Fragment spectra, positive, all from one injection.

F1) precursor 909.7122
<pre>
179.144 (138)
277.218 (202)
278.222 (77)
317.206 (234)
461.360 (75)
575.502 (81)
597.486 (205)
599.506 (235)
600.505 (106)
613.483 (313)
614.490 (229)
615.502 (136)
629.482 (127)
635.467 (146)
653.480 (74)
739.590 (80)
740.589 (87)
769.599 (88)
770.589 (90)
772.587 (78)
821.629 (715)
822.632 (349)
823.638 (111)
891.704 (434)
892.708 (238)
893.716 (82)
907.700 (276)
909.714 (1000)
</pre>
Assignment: Neutral losses: H2O to 891.704. Retention 11.1 min.

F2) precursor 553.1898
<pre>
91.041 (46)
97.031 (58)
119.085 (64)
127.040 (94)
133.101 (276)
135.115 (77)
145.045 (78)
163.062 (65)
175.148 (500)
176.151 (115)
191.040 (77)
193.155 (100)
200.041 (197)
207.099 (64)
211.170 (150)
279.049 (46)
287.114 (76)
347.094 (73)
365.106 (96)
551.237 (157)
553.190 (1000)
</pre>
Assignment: Likely formula C24H34O13 ([M+Na]+, ion C24H34NaO13+). This scan alone may not settle the call. Retention 3.8 min.
Annotated peaks: 119.085: C9H11+; 127.040: C6H7O3+; 133.101: C10H13+; 175.148: C13H19+; 193.155: C11H22NaO+; 207.099: C10H16NaO3+; 211.170: C13H23O2+; 287.114: C13H19O7+; 347.094: C12H20NaO10+; 553.190: C24H34NaO13+ (precursor)

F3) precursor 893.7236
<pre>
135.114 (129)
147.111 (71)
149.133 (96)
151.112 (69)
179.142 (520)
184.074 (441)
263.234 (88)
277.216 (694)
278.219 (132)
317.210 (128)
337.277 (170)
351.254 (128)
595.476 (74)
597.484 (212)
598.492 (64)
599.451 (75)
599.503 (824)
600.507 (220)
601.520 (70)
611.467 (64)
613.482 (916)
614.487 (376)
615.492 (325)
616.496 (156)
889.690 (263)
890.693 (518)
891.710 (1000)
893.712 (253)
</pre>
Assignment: Small ions: 149.133 C11H17+. Retention 11.1 min.

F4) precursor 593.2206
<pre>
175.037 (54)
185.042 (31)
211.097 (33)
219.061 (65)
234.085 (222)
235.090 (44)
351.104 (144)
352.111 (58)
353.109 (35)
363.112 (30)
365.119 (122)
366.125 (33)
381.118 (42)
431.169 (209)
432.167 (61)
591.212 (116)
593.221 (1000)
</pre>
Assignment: Tentatively COc1cc(C(O)C(CO)Oc2c(OC)cc(CCCO)cc2OC)ccc1OC1OC(CO)C(O)C(O)C1O or a related isomer (C27H38O13, [M+Na]+). Likely class: Lignan glycosides. Retention 3.6 min.
Ranked candidates for C27H38O13 [M+Na]+: COc1cc(C(O)C(CO)Oc2c(OC)cc(CCCO)cc2OC)ccc1OC1OC(CO)C(O)C(O)C1O (43%); none of these (57%)
Annotated peaks: 175.037: C8H8NaO3+; 185.042: C6H10NaO5+; 211.097: C11H15O4+; 234.085: C11H15NaO4+•; 351.104: C15H20NaO8+; 352.111: C15H21NaO8+•; 363.112: C11H23O13+; 365.119: C16H22NaO8+; 381.118: C18H21O9+; 593.221: C27H38NaO13+ (precursor)

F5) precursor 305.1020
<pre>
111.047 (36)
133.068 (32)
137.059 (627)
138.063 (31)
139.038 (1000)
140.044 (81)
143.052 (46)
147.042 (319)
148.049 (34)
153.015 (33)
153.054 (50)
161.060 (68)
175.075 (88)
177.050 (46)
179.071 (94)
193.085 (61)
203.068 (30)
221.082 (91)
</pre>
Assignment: Tentatively Symplocosidin, COc1cc(C2Oc3cc(O)cc(O)c3CC2O)ccc1O (C16H16O6, [M+H]+). Likely class: Flavonoids. Retention 3.6 min.
Ranked candidates for C16H16O6 [M+H]+: Symplocosidin, COc1cc(C2Oc3cc(O)cc(O)c3CC2O)ccc1O (56%); 4'-O-Methylcatechin, COc1ccc(C2Oc3cc(O)cc(O)c3CC2O)cc1O (10%); none of these (34%)
Annotated peaks: 137.059: C8H9O2+; 139.038: C7H7O3+; 153.054: C8H9O3+; 161.060: C10H9O2+; 175.075: C11H11O2+; 179.071: C10H11O3+; 193.085: C11H13O3+; 221.082: C12H13O4+ loss of C4H4O2

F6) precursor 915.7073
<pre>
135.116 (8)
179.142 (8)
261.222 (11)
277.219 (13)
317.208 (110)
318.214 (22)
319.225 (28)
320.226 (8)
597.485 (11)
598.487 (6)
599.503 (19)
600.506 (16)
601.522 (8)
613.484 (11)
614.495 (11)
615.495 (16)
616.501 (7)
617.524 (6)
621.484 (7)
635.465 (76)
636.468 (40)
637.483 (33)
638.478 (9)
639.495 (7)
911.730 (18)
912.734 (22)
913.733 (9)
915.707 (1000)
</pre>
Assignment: Tentative composition C57H96NaO7+. Retention 11.0 min.
Annotated peaks: 135.116: C10H15+; 179.142: C12H19O+; 261.222: C18H29O+; 317.208: C18H30NaO3+; 601.522: C39H69O4+; 617.524: C41H70NaO2+; 636.468: C39H65NaO5+•; 915.707: C57H96NaO7+ (precursor)

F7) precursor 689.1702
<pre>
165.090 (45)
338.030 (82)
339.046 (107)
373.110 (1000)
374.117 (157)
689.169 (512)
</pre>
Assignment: Likely formula C30H34O17 ([M+Na]+, ion C30H34NaO17+). Likely class: Flavonoids. Retention 4.4 min.
Ranked candidates for C30H34O17 [M+Na]+: COc1cc(-c2oc3cc(O)cc(O)c3c(=O)c2OC2OC(COC3OC(C)C(O)C(O)C3O)C(O)C(O)C2OC(C)=O)ccc1O (6%); COc1ccc(-c2oc3cc(O)cc(O)c3c(=O)c2OC2OC(COC3OC(C)C(O)C(O)C3O)C(O)C(O)C2OC(C)=O)cc1O (5%); none of these (89%)
Annotated peaks: 165.090: C10H13O2+; 339.046: C16H12NaO7+; 689.169: C30H34NaO17+ (precursor)

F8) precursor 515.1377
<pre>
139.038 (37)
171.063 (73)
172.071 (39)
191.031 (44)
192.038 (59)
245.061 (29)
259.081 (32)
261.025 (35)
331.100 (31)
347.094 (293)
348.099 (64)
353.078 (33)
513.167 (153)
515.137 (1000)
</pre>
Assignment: Tentative composition C20H28NaO14+. Retention 0.6 min.
Annotated peaks: 139.038: C7H7O3+; 171.063: C6H12NaO4+; 191.031: C8H8NaO4+; 192.038: C8H9NaO4+•; 245.061: C8H14NaO7+; 259.081: C11H15O7+; 261.025: C9H9O9+; 347.094: C12H20NaO10+; 515.137: C20H28NaO14+ (precursor)

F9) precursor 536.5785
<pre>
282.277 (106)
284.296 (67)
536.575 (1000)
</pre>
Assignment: Tentative composition C36H74NO+. This scan alone may not settle the call. Retention 11.5 min.

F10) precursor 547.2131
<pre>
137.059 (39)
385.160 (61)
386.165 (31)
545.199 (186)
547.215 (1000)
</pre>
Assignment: Likely formula C26H36O11 ([M+Na]+, ion C26H36NaO11+). Retention 3.7 min.

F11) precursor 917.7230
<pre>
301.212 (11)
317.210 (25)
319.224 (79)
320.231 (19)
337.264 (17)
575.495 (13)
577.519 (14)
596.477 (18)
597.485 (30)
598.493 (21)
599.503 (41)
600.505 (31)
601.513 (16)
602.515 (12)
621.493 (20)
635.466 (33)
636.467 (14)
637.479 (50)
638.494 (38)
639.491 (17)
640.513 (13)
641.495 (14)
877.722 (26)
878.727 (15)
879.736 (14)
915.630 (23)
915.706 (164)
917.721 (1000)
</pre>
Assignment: Tentative composition C57H98NaO7+. Retention 10.6 min.
Annotated peaks: 301.212: C18H30NaO2+; 319.224: C18H32NaO3+; 601.513: C37H70NaO4+; 638.494: C41H66O5+•; 917.721: C57H98NaO7+ (precursor)

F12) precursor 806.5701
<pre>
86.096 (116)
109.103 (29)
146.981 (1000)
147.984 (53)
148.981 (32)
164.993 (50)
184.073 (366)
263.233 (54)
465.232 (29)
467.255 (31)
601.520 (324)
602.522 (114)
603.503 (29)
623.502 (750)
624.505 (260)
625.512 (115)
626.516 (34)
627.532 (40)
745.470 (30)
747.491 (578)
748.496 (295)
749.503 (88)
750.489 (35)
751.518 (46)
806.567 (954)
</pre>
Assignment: Tentative composition C44H82NNaO8P+. Likely class: Glycerophospholipids. Retention 9.0 min.
Annotated peaks: 86.096: C5H12N+; 146.981: C2H5NaO4P+; 164.993: C2H7NaO5P+; 263.233: C16H32NaO+; 601.520: C39H69O4+; 747.491: C41H73NaO8P+ loss of C3H9N; 806.567: C44H82NNaO8P+ (precursor)

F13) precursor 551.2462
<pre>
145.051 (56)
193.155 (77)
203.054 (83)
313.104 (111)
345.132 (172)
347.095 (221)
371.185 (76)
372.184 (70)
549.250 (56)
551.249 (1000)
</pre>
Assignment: Tentative composition C26H40NaO11+. This scan alone may not settle the call. Retention 4.1 min.
Annotated peaks: 193.155: C11H22NaO+; 313.104: C16H18NaO5+; 345.132: C17H22NaO6+; 551.249: C26H40NaO11+ (precursor)

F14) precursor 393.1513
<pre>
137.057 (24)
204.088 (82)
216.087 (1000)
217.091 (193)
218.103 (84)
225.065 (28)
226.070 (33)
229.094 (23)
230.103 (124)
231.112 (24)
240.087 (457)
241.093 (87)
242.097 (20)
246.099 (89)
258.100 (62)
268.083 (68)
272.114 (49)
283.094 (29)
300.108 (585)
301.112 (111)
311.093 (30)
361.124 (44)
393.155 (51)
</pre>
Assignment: Tentatively COC(=O)NC(C(=O)OC)C(O)Cc1c(C)nc2n(C)c3nc[nH]c3c(=O)n12 (C16H20N6O6, [M+H]+). Likely class: Carboxylic acids and derivatives. Retention 3.2 min.
Ranked candidates for C16H20N6O6 [M+H]+: COC(=O)NC(C(=O)OC)C(O)Cc1c(C)nc2n(C)c3nc[nH]c3c(=O)n12 (66%); COC(=O)NC(CC(O)c1c(C)nc2n(C)c3nc[nH]c3c(=O)n12)C(=O)OC (in silico) (3%); none of these (31%)
Annotated peaks: 204.088: C9H10N5O+; 268.083: C13H10N5O2+; 300.108: C14H14N5O3+ loss of C2H7NO3; 361.124: C15H17N6O5+ loss of CH4O; 393.155: C16H21N6O6+ (precursor)

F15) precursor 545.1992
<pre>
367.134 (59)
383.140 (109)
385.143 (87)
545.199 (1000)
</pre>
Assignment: Tentative composition C26H34NaO11+. Retention 3.8 min.
Annotated peaks: 367.134: C16H24NaO8+; 545.199: C26H34NaO11+ (precursor)

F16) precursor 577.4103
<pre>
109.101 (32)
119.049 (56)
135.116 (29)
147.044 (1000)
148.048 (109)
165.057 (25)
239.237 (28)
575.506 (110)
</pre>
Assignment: Tentative composition C34H57O7+. Retention 9.3 min.
Annotated peaks: 119.049: C8H7O+; 147.044: C9H7O2+

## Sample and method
Source given for the study: food metagenome
Acquired on: maXis
Run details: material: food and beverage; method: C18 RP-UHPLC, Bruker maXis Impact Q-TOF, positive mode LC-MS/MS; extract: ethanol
Project: Global Foodomics dataset 3500
Repository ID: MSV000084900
